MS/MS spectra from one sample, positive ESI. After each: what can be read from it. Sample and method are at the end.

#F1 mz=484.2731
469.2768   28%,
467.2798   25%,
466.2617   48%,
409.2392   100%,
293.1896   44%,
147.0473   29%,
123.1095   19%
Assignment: Composition C26H39NNaO6+; not identified further. Another ion of the same compound would help confirm this. It comes off at 260 s.

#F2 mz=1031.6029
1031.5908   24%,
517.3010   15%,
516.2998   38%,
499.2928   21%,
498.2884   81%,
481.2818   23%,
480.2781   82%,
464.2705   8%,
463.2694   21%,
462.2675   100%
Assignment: Tentative composition C52H91N2O14S2+. A better scan would help confirm this. Estimated probability 0.89. It comes off at 266 s.
Ranked candidates for C26H45NO7S [2M+H]+: taurohyocholic acid, CC(CCC(=O)NCCS(=O)(=O)O)C1CCC2C3C(O)C(O)C4CC(O)CCC4(C)C3CCC12C, p=0.30; Taurocholic acid, CC(CCC(=O)NCCS(=O)(=O)O)C1CCC2C3C(O)CC4CC(O)CCC4(C)C3CC(O)C12C, p=0.08; none of these, p=0.62

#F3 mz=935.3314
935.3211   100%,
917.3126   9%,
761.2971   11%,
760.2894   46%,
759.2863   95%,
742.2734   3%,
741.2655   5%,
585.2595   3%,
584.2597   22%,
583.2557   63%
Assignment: Tentative composition C45H51N4O18+. Estimated probability 0.54. It comes off at 270 s.
Annotated peaks: 917.3126: C45H49N4O17+; 935.3211: C45H51N4O18+ precursor

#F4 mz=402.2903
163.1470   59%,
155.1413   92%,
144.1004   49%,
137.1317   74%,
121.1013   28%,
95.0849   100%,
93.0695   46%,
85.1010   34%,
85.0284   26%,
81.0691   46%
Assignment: Ion C21H40NO6+, likely [M+H]+ of C21H39NO6; structure open. Estimated probability 0.88. It comes off at 273 s.
Annotated peaks: 81.0691: C6H9+; 85.0284: C4H5O2+; 85.1010: C6H13+; 93.0695: C7H9+; 95.0849: C7H11+; 121.1013: C9H13+; 137.1317: C10H17+; 144.1004: C7H14NO2+; 155.1413: C10H19O+; 163.1470: C12H19+

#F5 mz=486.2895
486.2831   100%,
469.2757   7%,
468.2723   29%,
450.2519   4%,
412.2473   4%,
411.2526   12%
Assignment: Ion C26H41NNaO6+, likely [M+Na]+ of C26H41NO6; structure open. A better scan would help confirm this. Estimated probability 0.74. It comes off at 283 s.
Annotated peaks: 468.2723: C26H39NNaO5+; 486.2831: C26H41NNaO6+ precursor

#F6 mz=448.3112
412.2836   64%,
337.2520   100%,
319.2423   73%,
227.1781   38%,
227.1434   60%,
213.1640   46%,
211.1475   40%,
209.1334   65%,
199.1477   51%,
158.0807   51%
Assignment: Tentatively glycocholic acid, CC(CCC(=O)NCC(=O)O)C1CCC2C3C(O)CC4CC(O)CCC4(C)C3CC(O)C12C (C26H43NO6, [M+H-H2O]+). Class: Steroids and steroid derivatives. Estimated probability 0.70. It comes off at 287 s.
Annotated peaks: 158.0807: C7H12NO3+; 199.1477: C15H19+; 209.1334: C16H17+; 211.1475: C16H19+; 213.1640: C16H21+; 227.1434: C16H19O+; 227.1781: C17H23+; 319.2423: C24H31+; 337.2520: C24H33O+; 412.2836: C26H38NO3+
Ranked candidates for C26H43NO6 [M+H-H2O]+: glycocholic acid, CC(CCC(=O)NCC(=O)O)C1CCC2C3C(O)CC4CC(O)CCC4(C)C3CC(O)C12C, p=0.70; CC(CCC(=O)NCC(=O)O)C1CCC2C3(O)CCC4CC(O)CCC4(C)C3CC(O)C12C, p=0.03; none of these, p=0.27

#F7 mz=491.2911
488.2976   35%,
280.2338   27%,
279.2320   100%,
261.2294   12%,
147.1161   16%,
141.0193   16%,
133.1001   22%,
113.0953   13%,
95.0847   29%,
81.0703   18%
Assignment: Ion C24H43O10+, likely [M+H]+ of C24H42O10; structure open. A better scan would help confirm this. Estimated probability 0.76. It comes off at 298 s.
Annotated peaks: 81.0703: C6H9+; 95.0847: C7H11+; 113.0953: C7H13O+; 133.1001: C10H13+; 141.0193: C6H5O4+; 147.1161: C11H15+; 279.2320: C18H31O2+
Ranked candidates for C24H42O10 [M+H]+: 12-Hydroxy-13-O-glucuronoside-octadec-9Z-enoate, CCCCCC(O)C(CC=CCCCCCCCC(=O)O)OC1OC(C(=O)O)C(O)C(O)C1O, p=0.07; 12-O-Glucuronoside-13-hydroxyoctadec-9Z-enoate, CCCCCC(OC1OC(C(=O)O)C(O)C(O)C1O)C(O)CC=CCCCCCCCC(=O)O, p=0.07; 9-Hydroxy-10-O-glucuronoside-12Z-octadecenoate, CCCCCC=CCC(OC1OC(C(=O)O)C(O)C(O)C1O)C(O)CCCCCCCC(=O)O, p=0.06; 10-Hydroxy-octadec-12Z-enoate-9-glucuronide, CCCCCC=CCC(O)C(CCCCCCCC(=O)O)OC1OC(C(=O)O)C(O)C(O)C1O, p=0.03; none of these, p=0.77

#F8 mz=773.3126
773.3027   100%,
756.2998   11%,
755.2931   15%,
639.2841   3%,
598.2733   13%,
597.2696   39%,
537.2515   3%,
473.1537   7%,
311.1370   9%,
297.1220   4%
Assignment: Tentative composition C40H45N4O12+. Class: Tetrapyrroles and derivatives. Estimated probability 0.59. It comes off at 310 s.
Annotated peaks: 297.1220: C17H17N2O3+; 755.2931: C40H43N4O11+; 773.3027: C40H45N4O12+ precursor

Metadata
Source: Homo sapiens
MS platform: maXis
Preparation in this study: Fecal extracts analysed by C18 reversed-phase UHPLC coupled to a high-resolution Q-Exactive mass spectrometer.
Material: feces
Clinical group: Crohn's disease
Project: IBD Severity Part 2 Human Samples
Tags: Human, IBD, Fecal, Serum
Repository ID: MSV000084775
